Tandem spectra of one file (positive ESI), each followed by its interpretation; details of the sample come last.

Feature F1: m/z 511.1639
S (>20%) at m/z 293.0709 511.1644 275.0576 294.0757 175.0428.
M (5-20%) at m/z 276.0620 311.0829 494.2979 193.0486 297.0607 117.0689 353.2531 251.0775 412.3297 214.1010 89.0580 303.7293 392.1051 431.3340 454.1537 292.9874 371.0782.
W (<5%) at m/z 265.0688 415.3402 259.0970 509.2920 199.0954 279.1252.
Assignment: Formula candidates: C25H27N4O6S+ (score 0.46, explains 82%). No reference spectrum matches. Retention 3.6 min.

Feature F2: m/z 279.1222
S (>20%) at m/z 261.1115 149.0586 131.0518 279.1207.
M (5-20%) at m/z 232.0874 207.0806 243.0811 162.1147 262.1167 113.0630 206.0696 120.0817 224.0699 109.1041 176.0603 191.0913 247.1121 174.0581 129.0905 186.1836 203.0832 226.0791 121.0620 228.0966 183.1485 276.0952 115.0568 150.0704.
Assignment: Composition C15H19O5+; not identified further. Retention 3.7 min.

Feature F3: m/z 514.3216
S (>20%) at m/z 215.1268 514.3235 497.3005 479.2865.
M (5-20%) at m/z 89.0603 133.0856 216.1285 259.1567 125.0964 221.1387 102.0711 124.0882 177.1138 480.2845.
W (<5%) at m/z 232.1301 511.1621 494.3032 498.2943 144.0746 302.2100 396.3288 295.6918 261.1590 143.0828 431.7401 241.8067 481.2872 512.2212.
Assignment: C23H48NO11+; most likely C23H44O11 as [M+NH4]+. No structure assigned. Estimated probability 0.90. Retention 3.8 min.
Candidates for C23H44O11 [M+NH4]+, with the chance of each: O=C(O)CCCCCCCC(=O)OCCOCCOCCOCCOCCOCCOCCO (in silico): 0.20; none of these: 0.80
Peak assignments: 514.3235 C23H48NO11+ precursor; 479.2865 C23H43O10+; 221.1387 C10H21O5+; 215.1268 C11H19O4+; 133.0856 C6H13O3+; 125.0964 C8H13O+; 89.0603 C4H9O2+

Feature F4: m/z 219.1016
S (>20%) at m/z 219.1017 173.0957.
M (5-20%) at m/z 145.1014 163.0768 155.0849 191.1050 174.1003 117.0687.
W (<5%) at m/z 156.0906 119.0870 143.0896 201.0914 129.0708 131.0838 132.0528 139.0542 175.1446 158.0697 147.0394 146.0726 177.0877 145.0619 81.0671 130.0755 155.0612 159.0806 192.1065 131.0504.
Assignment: Composition C13H15O3+; not identified further. A better scan would help confirm this. Estimated probability 0.98. Retention 3.6 min.
Candidates for C13H16O4 [M+H-H2O]+, with the chance of each: Ibuprofen carboxy acid, CC(Cc1ccc(C(C)C(=O)O)cc1)C(=O)O: 0.23; none of these: 0.77
Peak assignments: 219.1017 C13H15O3+ precursor; 201.0914 C13H13O2+; 173.0957 C12H13O+; 159.0806 C11H11O+; 155.0849 C12H11+; 145.1014 C11H13+; 139.0542 C11H7+; 129.0708 C10H9+

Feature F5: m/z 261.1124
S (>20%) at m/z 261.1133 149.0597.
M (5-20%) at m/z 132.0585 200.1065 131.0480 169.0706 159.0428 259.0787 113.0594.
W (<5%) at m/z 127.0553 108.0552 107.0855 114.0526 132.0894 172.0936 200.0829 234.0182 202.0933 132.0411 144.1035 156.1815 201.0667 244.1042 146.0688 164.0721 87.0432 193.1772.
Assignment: Tentative composition C15H17O4+. Retention 3.7 min.

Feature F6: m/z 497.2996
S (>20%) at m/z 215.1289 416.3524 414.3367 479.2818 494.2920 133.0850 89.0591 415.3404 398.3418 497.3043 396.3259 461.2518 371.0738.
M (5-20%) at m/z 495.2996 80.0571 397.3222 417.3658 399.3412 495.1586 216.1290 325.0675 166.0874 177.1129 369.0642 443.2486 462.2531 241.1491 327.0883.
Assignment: Small ions: 89.0591 C4H9O2+. Formula: undetermined. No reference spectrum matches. Retention 3.8 min.

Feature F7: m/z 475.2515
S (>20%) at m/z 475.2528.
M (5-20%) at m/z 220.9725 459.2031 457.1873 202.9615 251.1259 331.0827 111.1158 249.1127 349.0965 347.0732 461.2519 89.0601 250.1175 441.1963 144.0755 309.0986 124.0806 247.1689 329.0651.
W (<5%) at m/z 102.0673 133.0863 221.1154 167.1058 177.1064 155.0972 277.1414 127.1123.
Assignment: Tentative composition C21H40NaO10+. Another ion of the same compound would help confirm this. Retention 3.7 min.

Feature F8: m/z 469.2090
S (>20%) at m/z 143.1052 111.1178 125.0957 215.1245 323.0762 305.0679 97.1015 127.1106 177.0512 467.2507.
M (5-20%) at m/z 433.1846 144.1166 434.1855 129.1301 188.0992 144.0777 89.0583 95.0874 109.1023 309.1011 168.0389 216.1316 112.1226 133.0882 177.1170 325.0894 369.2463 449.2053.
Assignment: Small ions: 111.1178 C8H15+, 97.1015 C7H13+. Formula: undetermined. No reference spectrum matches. Retention 3.7 min.

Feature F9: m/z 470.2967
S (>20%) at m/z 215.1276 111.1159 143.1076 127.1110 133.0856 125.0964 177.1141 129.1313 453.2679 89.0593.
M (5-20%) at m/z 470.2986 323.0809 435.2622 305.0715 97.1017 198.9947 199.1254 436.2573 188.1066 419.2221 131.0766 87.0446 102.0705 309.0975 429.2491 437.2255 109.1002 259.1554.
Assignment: Tentative composition C21H44NO10+. A better scan would help confirm this. Estimated probability 0.89. Retention 3.7 min.
Peak assignments: 470.2986 C21H44NO10+ precursor; 453.2679 C21H41O10+; 215.1276 C11H19O4+; 188.1066 C12H14NO+; 177.1141 C11H15NO+•; 143.1076 C8H15O2+; 133.0856 C6H13O3+; 127.1110 C8H15O+; 125.0964 C8H13O+; 111.1159 C8H15+; 109.1002 C8H13+; 97.1017 C7H13+; 89.0593 C4H9O2+; 87.0446 C4H7O2+

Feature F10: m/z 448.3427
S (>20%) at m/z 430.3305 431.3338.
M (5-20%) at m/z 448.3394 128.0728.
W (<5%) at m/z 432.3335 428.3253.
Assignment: Tentative composition C27H46NO4+. Likely class: Steroids and steroid derivatives. A better scan would help confirm this. Estimated probability 0.89. Retention 3.8 min.
Peak assignments: 448.3394 C27H46NO4+ precursor; 430.3305 C27H44NO3+

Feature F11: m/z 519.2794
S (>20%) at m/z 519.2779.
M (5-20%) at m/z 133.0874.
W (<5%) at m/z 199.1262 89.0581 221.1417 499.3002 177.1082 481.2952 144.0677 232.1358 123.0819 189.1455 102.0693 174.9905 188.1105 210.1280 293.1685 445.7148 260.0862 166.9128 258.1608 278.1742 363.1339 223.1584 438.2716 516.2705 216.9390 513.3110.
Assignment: Tentative composition C25H43O11+. A better scan would help confirm this. Retention 3.8 min.

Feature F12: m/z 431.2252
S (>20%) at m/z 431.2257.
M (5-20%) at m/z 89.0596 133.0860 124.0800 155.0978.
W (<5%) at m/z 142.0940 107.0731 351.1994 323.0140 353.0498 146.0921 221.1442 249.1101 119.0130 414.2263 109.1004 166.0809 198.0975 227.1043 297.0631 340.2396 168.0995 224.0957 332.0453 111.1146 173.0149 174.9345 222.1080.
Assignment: Tentative composition C19H36NaO9+. Another ion of the same compound would help confirm this. Retention 3.7 min.

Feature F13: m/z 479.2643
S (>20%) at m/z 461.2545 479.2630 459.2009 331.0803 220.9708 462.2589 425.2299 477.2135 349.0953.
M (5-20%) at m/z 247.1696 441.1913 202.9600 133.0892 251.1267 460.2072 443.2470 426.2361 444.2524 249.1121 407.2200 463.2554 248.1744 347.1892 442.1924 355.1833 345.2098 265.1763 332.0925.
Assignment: Tentative composition C26H39O8+. A better scan would help confirm this. Retention 3.8 min.

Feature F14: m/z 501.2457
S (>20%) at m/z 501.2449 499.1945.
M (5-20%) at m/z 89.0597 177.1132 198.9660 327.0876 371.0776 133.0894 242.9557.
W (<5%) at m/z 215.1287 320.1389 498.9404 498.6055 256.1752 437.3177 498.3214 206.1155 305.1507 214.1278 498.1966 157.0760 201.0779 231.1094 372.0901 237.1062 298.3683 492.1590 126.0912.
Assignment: Composition C26H38NaO8+; not identified further. Another ion of the same compound would help confirm this. Retention 3.8 min.

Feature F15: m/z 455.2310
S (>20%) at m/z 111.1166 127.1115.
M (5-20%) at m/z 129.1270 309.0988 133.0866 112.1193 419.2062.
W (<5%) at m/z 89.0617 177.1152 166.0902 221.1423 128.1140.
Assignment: Small ions: 133.0866 C6H13O3+, 111.1166 C8H15+. Formula: undetermined. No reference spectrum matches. Retention 3.7 min.

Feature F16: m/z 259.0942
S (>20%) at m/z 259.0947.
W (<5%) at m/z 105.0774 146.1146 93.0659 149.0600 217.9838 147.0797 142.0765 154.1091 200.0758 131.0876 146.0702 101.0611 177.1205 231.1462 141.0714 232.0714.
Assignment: Tentative composition C13H16NaO4+. Another ion of the same compound would help confirm this. Retention 3.6 min.

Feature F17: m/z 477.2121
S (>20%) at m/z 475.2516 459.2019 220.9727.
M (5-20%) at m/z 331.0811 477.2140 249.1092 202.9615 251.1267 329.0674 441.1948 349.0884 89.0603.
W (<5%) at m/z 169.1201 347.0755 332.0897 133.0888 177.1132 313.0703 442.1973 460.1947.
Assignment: Tentative composition C26H29N4O5+. A better scan would help confirm this. Much of the strong signal is not assigned to this ion. Retention 3.7 min.

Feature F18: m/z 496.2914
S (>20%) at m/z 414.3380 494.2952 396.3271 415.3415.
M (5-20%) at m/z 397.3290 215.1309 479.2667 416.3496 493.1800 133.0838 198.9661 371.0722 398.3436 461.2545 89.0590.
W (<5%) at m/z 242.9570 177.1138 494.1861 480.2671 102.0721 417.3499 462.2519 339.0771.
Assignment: Tentative composition C26H42NO8+. Another ion of the same compound would help confirm this. Much of the strong signal is not assigned to this ion. Retention 3.8 min.

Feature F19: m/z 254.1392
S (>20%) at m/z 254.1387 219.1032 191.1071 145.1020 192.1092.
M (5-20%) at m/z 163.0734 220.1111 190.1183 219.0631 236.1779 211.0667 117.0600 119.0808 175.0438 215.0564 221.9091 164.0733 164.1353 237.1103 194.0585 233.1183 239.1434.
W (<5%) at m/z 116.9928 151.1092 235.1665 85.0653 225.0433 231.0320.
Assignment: Composition C13H20NO4+; not identified further. A better scan would help confirm this. Retention 3.6 min.

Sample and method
Species: Homo sapiens
Acquired on: maXis impact HD
Study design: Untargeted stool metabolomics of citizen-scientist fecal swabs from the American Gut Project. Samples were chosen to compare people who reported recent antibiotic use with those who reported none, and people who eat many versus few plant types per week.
Material: stool (fecal swab)
Method: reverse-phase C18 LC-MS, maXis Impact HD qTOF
Extract: 90% ethanol-water
Data set: American Gut Phase 1 - Metabolomics
